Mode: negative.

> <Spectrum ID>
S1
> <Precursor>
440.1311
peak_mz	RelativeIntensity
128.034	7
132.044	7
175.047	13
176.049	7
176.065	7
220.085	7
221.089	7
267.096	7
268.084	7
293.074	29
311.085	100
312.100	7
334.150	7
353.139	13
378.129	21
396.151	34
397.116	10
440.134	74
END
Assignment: Tentatively folic acid, Nc1nc(=O)c2nc(CNc3ccc(C(=O)NC(CCC(=O)O)C(=O)O)cc3)cnc2[nH]1 (C19H19N7O6, [M-H]-). Likely class: Carboxylic acids and derivatives. Estimated probability 0.58. Elutes at 431 s.
Peak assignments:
  440.134 = precursor
  353.139 = C17H17N6O3- loss of C2HNO3
  175.047 = C4H7N4O4-
Structure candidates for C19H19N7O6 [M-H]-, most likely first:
  folic acid, Nc1nc(=O)c2nc(CNc3ccc(C(=O)NC(CCC(=O)O)C(=O)O)cc3)cnc2[nH]1 (58%)
  Nc1nc2nc(CNc3ccc(C(=O)NC(CCC(=O)O)C(=O)O)cc3)cnc2c(=O)[nH]1 (19%)
  Cc1nc2nc(N)[nH]c(=O)c2nc1Nc1ccc(C(=O)NC(CCC(=O)O)C(=O)O)cc1 (5%)
  Nc1nc2ncc(CNc3ccc(C(=O)OC(=O)C(N)CCC(=O)O)cc3)nc2c(=O)[nH]1 (4%)
  none of these (14%)

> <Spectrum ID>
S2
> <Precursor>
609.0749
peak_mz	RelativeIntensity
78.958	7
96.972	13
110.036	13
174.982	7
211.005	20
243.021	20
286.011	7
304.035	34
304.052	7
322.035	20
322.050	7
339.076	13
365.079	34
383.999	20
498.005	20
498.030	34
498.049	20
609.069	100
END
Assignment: Ion formula probably C18H23N6O14P2-. Estimated probability 0.59. Elutes at 431 s.
Peak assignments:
  609.069 = precursor
  498.005 = C12H14N5O13P2- loss of C6H9NO
  78.958 = O3P-

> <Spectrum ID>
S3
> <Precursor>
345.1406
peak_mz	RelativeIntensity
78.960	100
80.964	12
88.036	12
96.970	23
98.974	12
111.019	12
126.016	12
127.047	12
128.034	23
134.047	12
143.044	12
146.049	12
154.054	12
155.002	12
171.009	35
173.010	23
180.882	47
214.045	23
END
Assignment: Ion formula probably C13H21N4O7-. Another ion of the same compound would help confirm this. Some main peaks are unassigned, so the spectrum may be mixed. The spectrum may be mixed. Elutes at 432 s.

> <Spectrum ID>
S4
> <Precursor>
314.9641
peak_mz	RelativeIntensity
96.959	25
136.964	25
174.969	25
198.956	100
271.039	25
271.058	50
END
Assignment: Reads as inorganic or metal-containing ion. Estimated probability 0.65. The spectrum may be mixed. Elutes at 433 s.

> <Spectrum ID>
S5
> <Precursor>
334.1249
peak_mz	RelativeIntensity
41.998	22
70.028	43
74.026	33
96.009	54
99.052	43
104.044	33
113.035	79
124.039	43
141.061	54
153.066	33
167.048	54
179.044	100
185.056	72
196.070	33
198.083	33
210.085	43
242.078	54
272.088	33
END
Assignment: By mass alone: 74.026 C2H4NO2-. Elutes at 433 s.

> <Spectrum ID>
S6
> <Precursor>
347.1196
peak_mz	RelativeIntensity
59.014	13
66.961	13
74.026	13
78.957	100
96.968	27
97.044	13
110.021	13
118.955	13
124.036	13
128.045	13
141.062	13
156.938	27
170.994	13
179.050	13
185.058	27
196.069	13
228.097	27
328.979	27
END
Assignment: By mass alone: 74.026 C2H4NO2-, 59.014 C2H3O2-. The spectrum may be mixed. Elutes at 433 s.

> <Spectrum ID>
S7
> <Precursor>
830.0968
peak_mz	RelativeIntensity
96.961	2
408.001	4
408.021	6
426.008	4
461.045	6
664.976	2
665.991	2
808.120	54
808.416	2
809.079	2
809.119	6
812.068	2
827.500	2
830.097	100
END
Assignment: The ion is C23H36N7NaO17P3S-. Another ion of the same compound would help confirm this. Elutes at 433 s.

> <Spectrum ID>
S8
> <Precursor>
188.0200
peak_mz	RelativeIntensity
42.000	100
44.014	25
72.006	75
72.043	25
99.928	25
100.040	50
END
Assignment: Likely formula C6H7NO6 ([M-H]-, ion C6H6NO6-). Estimated probability 0.82. Elutes at 433 s.
Peak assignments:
  100.040 = C4H6NO2- loss of C2O4
  44.014 = CH2NO- loss of C5H4O5
  42.000 = CNO- loss of C5H6O5

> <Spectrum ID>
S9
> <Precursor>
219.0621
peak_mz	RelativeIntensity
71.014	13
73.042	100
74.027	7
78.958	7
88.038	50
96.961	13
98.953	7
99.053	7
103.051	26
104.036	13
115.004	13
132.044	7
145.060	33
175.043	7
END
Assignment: [M-H]- of C7H12N2O6; probably H-ser-asp-oh, NC(CO)C(=O)NC(CC(=O)O)C(=O)O or a near isomer. Likely class: Carboxylic acids and derivatives. Estimated probability 0.74. Elutes at 433 s.
Peak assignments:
  145.060 = C5H9N2O3- loss of C2H2O3
  115.004 = C4H3O4- loss of C3H8N2O2
  104.036 = C3H6NO3- loss of C4H5NO3
  103.051 = C3H7N2O2- loss of C4H4O4
  73.042 = C2H5N2O- loss of C5H6O5
  71.014 = C3H3O2- loss of C4H8N2O4
Structure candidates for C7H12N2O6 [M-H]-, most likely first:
  H-ser-asp-oh, NC(CO)C(=O)NC(CC(=O)O)C(=O)O (74%)
  none of these (26%)

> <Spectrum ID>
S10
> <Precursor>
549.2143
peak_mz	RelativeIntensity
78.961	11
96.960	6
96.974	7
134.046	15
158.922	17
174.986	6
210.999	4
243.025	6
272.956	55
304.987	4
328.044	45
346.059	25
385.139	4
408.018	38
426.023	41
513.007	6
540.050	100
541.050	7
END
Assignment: The ion is C20H33N6O12-. Another ion of the same compound would help confirm this. Some main peaks are unassigned, so the spectrum may be mixed. The spectrum may be mixed. Elutes at 433 s.

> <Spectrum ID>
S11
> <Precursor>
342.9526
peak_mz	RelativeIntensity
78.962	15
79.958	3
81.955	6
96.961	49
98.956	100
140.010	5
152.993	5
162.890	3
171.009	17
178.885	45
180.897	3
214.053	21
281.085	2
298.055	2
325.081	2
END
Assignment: Reads as inorganic or metal-containing ion. Estimated probability 0.80. The spectrum may be mixed. Elutes at 434 s.

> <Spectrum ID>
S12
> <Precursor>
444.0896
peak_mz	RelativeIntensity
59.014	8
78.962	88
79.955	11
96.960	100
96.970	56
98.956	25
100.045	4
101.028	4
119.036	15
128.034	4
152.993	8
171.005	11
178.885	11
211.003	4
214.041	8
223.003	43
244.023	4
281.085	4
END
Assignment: Reads as inorganic or metal-containing ion. This scan alone may not settle the call. Estimated probability 0.78. Elutes at 434 s.

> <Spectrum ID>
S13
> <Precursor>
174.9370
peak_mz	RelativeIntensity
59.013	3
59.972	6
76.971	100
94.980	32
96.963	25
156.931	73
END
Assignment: Reads as inorganic or metal-containing ion. Estimated probability 0.80. Elutes at 435 s.

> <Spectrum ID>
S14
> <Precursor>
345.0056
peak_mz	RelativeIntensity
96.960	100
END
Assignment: Reads as inorganic or metal-containing ion. Estimated probability 0.80. Elutes at 435 s.

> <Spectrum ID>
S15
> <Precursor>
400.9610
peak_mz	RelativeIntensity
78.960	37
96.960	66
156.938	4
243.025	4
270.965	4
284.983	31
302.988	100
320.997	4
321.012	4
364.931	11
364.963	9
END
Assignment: Likely formula C9H12N2O10P2S ([M-H]-, ion C9H11N2O10P2S-). This scan alone may not settle the call. Estimated probability 0.71. Elutes at 435 s.
Peak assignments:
  302.988 = C9H8N2O6PS- loss of H3PO4
  78.960 = O3P-

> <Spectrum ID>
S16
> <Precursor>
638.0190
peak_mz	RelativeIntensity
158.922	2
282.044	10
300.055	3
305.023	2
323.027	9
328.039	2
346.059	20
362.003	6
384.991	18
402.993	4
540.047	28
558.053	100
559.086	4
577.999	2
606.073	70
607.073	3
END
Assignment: Likely formula C15H23N5O17P2S ([M-H]-, ion C15H22N5O17P2S-). Likely class: Purine nucleotides. This scan alone may not settle the call. Estimated probability 0.73. Elutes at 435 s.
Peak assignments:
  558.053 = C15H21N5O14PS- loss of HPO3
  540.047 = C15H19N5O13PS- loss of H3PO4

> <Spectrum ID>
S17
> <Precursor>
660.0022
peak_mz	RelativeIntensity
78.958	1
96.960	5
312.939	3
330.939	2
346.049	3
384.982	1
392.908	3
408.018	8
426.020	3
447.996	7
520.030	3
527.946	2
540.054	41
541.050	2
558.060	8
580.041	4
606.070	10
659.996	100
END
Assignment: Ion formula probably C15H21N5NaO17P2S-. Another ion of the same compound would help confirm this. Elutes at 435 s.

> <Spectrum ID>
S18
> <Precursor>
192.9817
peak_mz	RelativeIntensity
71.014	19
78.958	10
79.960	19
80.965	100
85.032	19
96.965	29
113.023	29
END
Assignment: Likely formula C5H6O6S ([M-H]-, ion C5H5O6S-). Estimated probability 0.84. Elutes at 435 s.
Peak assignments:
  113.023 = C5H5O3- loss of SO3
  80.965 = HO3S- loss of C5H4O3
  71.014 = C3H3O2- loss of C2H2O4S

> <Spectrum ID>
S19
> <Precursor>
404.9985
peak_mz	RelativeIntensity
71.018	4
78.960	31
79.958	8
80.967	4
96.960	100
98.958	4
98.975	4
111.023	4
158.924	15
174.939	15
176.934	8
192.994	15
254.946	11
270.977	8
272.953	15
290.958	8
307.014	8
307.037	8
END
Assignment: Reads as inorganic or metal-containing ion. Estimated probability 0.80. Elutes at 435 s.

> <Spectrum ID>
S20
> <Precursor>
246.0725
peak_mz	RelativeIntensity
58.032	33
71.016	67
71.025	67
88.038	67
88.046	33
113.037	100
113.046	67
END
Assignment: Ion formula probably C8H12N3O6-. Estimated probability 0.63. Elutes at 436 s.
Peak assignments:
  113.037 = C4H5N2O2- loss of C4H7NO4
  71.025 = C2H3N2O- loss of C6H9NO5
  71.016 = C3H3O2- loss of C5H9N3O4
Structure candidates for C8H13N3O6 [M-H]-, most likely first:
  Asn-Asp, NC(=O)CC(N)C(=O)NC(CC(=O)O)C(=O)O (46%)
  none of these (54%)

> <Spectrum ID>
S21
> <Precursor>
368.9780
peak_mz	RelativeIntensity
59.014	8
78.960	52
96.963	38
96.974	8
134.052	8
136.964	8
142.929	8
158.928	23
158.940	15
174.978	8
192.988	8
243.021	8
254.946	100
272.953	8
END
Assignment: Reads as inorganic or metal-containing ion. Estimated probability 0.80. Elutes at 436 s.

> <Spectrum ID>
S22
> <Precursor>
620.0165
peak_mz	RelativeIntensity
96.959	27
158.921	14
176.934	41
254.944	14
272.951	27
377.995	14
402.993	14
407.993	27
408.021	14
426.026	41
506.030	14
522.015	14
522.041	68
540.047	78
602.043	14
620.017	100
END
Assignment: Losses from the precursor: HPO3 to 540.047, H3PO4 to 522.041. Elutes at 436 s.

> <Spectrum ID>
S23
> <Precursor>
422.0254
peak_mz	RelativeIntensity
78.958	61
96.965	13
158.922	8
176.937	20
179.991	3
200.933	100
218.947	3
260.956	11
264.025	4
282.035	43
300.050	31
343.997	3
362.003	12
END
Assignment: Reads as inorganic or metal-containing ion. Estimated probability 0.80. Elutes at 437 s.

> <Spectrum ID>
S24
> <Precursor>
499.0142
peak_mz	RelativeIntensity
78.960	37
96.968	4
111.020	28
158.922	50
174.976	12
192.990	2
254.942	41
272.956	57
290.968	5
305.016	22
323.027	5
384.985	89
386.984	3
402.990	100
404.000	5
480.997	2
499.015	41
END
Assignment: Reads as inorganic or metal-containing ion. Estimated probability 0.80. Elutes at 437 s.

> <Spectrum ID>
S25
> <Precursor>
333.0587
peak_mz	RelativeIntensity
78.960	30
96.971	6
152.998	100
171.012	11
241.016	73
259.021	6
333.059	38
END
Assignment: Ion formula probably C9H12F3N2O8-. Another ion of the same compound would help confirm this. Estimated probability 0.59. Elutes at 438 s.
Peak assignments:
  171.012 = C4H5F2O5- loss of C5H7FN2O3

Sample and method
Organism or sample type: Homo sapiens
MS platform: ABI Sciex 6600 TripleTOF
Genotype: circLARP2 knockout
Material: Cultured cells
Strain: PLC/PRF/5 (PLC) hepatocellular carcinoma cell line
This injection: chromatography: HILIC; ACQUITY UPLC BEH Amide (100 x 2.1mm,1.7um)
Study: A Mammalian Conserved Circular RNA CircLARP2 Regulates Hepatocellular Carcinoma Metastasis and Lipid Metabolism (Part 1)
